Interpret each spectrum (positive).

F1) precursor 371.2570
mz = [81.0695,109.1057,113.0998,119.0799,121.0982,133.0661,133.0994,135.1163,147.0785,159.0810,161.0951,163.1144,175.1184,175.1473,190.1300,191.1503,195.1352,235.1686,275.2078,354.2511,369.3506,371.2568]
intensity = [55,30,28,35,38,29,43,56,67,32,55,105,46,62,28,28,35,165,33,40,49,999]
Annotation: Ion formula probably C24H35O3+. Retention time: 5.9 min.

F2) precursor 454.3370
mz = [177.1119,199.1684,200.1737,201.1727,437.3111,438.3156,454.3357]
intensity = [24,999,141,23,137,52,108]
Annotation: [M+NH4]+ of C22H44O8, probably CCCCCCCCCC(=O)OCCOCCOCCOCCOCCOCCO. (p = 0.77). Retention time: 5.7 min.
Peaks:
  454.3357 = precursor
  437.3111 = C22H45O8+
  199.1684 = C12H23O2+ from *CCOC(=O)CCCCCCCCC
Chance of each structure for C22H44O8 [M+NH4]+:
  CCCCCCCCCC(=O)OCCOCCOCCOCCOCCOCCO, p=0.77
  none of these, p=0.23

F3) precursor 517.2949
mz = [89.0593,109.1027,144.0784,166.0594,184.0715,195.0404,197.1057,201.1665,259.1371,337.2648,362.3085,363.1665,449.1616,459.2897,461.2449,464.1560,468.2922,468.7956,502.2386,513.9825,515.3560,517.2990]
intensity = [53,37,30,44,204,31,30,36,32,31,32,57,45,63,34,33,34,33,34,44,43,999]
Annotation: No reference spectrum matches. No confident formula. Low-mass fragments fit 89.0593 C4H9O2+. Possible markers: 89.0593 (polyethylene glycol unit). Retention time: 5.7 min.

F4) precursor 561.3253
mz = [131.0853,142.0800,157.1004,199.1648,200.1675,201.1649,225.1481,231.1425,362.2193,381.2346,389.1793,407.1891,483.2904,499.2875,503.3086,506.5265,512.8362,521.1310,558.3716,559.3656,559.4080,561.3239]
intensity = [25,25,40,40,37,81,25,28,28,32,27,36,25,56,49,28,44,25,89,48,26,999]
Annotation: Ion formula C26H50NaO11+; adduct and structure open. A better scan would help confirm this. Retention time: 5.7 min.

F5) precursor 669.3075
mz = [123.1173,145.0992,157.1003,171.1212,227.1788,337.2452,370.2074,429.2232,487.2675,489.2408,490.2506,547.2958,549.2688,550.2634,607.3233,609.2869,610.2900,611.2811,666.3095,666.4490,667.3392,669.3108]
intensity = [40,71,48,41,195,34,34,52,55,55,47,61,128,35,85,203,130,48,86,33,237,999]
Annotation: Ion formula probably C31H50NaO14+. (p = 0.80). Retention time: 5.8 min.
Peaks:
  669.3108 = precursor
  610.2900 = C29H47NaO12+•
  549.2688 = C29H41O10+
  547.2958 = C23H47O14+
  490.2506 = C25H39NaO8+•
  489.2408 = C25H38NaO8+
  487.2675 = C28H39O7+
  429.2232 = C23H34NaO6+
  370.2074 = C21H31NaO4+•
  227.1788 = C17H23+
  157.1003 = C12H13+
  145.0992 = C11H13+
  123.1173 = C9H15+

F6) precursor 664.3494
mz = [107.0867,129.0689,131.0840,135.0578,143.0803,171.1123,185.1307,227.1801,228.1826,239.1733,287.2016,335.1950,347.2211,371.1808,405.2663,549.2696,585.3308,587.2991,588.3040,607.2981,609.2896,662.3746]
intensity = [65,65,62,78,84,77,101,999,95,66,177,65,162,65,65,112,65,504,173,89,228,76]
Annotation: Ion formula probably C31H54NO14+. Another ion of the same compound would help confirm this. Retention time: 5.8 min.

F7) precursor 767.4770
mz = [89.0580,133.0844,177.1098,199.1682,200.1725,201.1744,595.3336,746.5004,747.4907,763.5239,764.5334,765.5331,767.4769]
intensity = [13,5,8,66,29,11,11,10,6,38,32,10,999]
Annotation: Tentatively CCCCCCCCCC(=O)OCCOCCOCCOCCOCCOCCOCCOCCOCCOCCOCCOCCOCCO (C36H72O15, [M+Na]+). Retention time: 5.7 min.

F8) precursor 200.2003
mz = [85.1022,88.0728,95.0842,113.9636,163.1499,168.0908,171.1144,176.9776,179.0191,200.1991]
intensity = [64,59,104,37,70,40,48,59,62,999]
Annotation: Ion formula C12H26NO+; adduct and structure open. Retention time: 5.6 min.

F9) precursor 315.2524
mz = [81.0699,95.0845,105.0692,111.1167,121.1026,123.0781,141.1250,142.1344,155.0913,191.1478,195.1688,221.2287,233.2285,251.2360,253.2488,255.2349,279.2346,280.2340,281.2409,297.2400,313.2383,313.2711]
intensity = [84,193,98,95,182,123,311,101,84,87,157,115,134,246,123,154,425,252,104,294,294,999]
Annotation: Ion formula C18H35O4+; adduct and structure open. A better scan would help confirm this. Retention time: 5.9 min.

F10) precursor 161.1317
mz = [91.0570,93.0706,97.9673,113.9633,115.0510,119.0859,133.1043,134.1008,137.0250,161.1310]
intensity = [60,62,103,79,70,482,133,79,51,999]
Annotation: Ion formula probably C12H17+. Retention time: 5.8 min.

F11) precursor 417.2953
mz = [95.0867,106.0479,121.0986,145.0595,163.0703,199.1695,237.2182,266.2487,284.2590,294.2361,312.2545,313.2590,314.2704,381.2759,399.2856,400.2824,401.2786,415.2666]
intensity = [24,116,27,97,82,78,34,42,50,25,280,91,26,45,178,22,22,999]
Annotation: Ion formula probably C21H41N2O6+. A better scan would help confirm this. Some main peaks are unassigned, so the spectrum may be mixed. Retention time: 5.7 min.

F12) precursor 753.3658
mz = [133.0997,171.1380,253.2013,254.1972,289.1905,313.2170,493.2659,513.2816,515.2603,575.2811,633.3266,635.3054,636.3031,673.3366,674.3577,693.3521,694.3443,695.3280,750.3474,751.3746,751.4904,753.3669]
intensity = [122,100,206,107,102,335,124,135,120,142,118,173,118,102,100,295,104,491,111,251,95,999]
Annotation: Ion formula probably C36H58NaO15+. A better scan would help confirm this. Retention time: 5.8 min.

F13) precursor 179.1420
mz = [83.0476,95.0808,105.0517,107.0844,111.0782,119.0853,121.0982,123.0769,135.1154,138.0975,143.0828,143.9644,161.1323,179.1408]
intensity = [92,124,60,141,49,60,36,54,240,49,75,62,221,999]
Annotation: C12H19O+; most likely C12H18O as [M+H]+. No structure assigned. (p = 0.77). Retention time: 5.8 min.
Peaks:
  179.1408 = precursor
  161.1323 = C12H17+
  135.1154 = C10H15+
  119.0853 = C9H11+
  107.0844 = C8H11+
  83.0476 = C5H7O+
Chance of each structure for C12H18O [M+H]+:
  2,6,6-trimethyl-5-prop-1-en-2-ylcyclohex-2-en-1-one, C=C(C)C1CC=C(C)C(=O)C1(C)C, p=0.05
  4a,8-dimethyl-2,3,4,5,6,7-hexahydronaphthalen-1-one, CC1=C2C(=O)CCCC2(C)CCC1, p=0.04
  Geijerone, C=CC1(C)CCC(=O)CC1C(=C)C, p=0.04
  none of these, p=0.87

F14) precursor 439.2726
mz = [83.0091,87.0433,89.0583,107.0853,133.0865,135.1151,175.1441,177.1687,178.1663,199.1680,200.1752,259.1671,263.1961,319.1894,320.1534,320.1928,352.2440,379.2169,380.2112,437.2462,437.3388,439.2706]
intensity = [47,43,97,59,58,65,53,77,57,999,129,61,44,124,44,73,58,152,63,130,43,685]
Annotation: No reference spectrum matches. No confident formula. Low-mass fragments fit 107.0853 C8H11+, 89.0583 C4H9O2+. Retention time: 5.7 min.

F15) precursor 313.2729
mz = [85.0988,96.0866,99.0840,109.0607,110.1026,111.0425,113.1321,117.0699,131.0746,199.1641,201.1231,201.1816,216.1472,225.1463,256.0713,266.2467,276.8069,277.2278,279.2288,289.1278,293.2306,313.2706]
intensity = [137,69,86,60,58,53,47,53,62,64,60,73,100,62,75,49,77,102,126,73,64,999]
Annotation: Ion formula probably C19H37O3+. Possibly formed in the source. Retention time: 5.8 min.

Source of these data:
Species: Homo sapiens
Instrument: maXis impact HD
Material: stool (fecal swab)
Extract: 90% ethanol-water
Method: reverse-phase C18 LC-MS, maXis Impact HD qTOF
Study: American Gut Phase 1 - Metabolomics
Keywords: human, stool, fecal, metabolome
